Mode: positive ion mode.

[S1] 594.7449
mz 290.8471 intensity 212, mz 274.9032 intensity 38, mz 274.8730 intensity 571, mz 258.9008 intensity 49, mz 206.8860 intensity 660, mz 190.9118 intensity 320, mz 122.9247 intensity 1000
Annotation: Reads as inorganic or metal-containing ion. Confidence 0.80. Retention 1.8 min.

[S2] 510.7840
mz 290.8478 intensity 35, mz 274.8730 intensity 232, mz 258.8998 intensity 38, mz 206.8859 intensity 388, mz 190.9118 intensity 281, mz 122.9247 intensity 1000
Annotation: Reads as inorganic or metal-containing ion. Confidence 0.80. Retention 1.8 min.

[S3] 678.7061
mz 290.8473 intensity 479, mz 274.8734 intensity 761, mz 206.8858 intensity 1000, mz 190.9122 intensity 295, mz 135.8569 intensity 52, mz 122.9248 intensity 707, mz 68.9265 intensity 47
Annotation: Reads as inorganic or metal-containing ion. Confidence 0.80. Retention 1.8 min.

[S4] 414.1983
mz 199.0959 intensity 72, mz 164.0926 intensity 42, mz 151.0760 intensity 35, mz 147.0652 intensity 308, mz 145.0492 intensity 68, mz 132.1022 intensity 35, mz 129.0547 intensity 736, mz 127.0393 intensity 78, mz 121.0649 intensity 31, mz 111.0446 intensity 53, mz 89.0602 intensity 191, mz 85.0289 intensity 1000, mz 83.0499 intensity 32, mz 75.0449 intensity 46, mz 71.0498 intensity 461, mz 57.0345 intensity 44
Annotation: By mass alone: 147.0652 C6H11O4+, 145.0492 C6H9O4+, 129.0547 C6H9O3+, 127.0393 C6H7O3+. Formula: undetermined. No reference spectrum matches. Retention 2.2 min.

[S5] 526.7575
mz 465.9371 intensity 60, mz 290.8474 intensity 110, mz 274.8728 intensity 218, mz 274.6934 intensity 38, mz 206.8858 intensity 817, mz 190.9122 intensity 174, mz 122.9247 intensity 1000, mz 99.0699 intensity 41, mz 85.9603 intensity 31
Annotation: Reads as inorganic or metal-containing ion. Confidence 0.80. Retention 1.8 min.

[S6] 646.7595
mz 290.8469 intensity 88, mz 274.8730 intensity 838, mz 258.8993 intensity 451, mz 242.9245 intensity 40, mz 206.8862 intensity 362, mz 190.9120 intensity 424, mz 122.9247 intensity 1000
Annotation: Reads as inorganic or metal-containing ion. Confidence 0.80. Retention 1.8 min.

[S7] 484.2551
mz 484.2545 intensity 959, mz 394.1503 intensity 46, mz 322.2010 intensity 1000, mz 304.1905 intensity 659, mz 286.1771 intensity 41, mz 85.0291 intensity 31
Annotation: C24H38NO9+; most likely C24H37NO9 as [M+H]+. No structure assigned. Likely class: Organooxygen compounds. Confidence 0.82. Retention 1.9 min.
Assigned peaks: m/z 484.2545 C24H38NO9+ precursor | m/z 322.2010 C18H28NO4+ (loss of C6H10O5) | m/z 304.1905 C18H26NO3+ (loss of C6H12O6)

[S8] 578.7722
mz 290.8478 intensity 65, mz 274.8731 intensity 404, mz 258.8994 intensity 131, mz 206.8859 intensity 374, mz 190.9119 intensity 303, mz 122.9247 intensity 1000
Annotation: Reads as inorganic or metal-containing ion. Confidence 0.80. Retention 1.8 min.

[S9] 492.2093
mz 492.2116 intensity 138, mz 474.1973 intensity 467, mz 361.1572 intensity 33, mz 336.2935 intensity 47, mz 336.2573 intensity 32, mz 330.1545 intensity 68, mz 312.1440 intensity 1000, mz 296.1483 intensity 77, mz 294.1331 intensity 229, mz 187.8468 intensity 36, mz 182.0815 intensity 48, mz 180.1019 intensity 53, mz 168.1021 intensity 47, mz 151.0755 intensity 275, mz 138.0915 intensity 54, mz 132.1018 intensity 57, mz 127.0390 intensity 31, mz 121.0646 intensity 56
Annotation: By mass alone: 151.0755 C9H11O2+, 138.0915 C8H12NO+, 132.1018 C6H14NO2+, 121.0646 C8H9O+. Formula: undetermined. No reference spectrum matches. Retention 2.2 min.

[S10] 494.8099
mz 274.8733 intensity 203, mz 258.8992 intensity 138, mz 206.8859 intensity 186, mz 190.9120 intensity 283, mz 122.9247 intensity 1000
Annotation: Reads as inorganic or metal-containing ion. Confidence 0.80. Retention 1.8 min.

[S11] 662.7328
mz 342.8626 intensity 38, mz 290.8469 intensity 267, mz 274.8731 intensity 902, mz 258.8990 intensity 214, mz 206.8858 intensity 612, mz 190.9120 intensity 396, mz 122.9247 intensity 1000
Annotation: Reads as inorganic or metal-containing ion. Confidence 0.80. Retention 1.8 min.

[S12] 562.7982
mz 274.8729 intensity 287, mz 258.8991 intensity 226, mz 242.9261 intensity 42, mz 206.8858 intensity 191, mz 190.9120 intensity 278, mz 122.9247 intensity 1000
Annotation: Reads as inorganic or metal-containing ion. Confidence 0.80. Retention 1.8 min.

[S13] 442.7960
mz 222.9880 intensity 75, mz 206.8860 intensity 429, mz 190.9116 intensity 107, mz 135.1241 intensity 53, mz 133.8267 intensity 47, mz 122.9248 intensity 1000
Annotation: Reads as inorganic or metal-containing ion. Confidence 0.80. Retention 1.8 min.

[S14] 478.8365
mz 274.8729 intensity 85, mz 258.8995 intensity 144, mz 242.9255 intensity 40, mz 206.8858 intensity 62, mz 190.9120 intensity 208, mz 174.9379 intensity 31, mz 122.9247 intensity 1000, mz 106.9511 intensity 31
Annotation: Reads as inorganic or metal-containing ion. Confidence 0.80. Retention 1.8 min.

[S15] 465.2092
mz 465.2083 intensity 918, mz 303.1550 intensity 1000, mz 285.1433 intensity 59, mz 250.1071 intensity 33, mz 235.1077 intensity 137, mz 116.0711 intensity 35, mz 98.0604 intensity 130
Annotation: [M+H]+ of C19H32N2O11; a weak lead is COC1=C(NC(CCC(N)=O)COC2OC(CO)C(O)C(O)C2O)CC(O)(CO)CC1=O or something close to it. Confidence 0.51. Retention 1.9 min.
Assigned peaks: m/z 465.2083 C19H33N2O11+ precursor | m/z 303.1550 C13H23N2O6+ (loss of C6H10O5) | m/z 235.1077 C12H15N2O3+ | m/z 98.0604 C5H8NO+
Candidates for C19H32N2O11 [M+H]+, with the chance of each: COC1=C(NC(CCC(N)=O)COC2OC(CO)C(O)C(O)C2O)CC(O)(CO)CC1=O 0.38 | COC1=C(NC(CCC(N)=O)COC2C(CO)OC(O)C(O)C2O)CC(O)(CO)CC1=O 0.18 | COC1=C(NC(CO)CCC(N)=O)CC(CO)(OC2C(CO)OC(O)C(O)C2O)CC1=O 0.03 | not listed 0.41

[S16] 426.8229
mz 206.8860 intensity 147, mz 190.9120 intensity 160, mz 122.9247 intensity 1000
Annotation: Reads as inorganic or metal-containing ion. Confidence 0.80. Retention 1.8 min.

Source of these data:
Organism or sample type: Praecereus saxicola
Mass spectrometer: Orbitrap Fusion
Material: leaf
Setting: botanical garden, adult live plants
Project: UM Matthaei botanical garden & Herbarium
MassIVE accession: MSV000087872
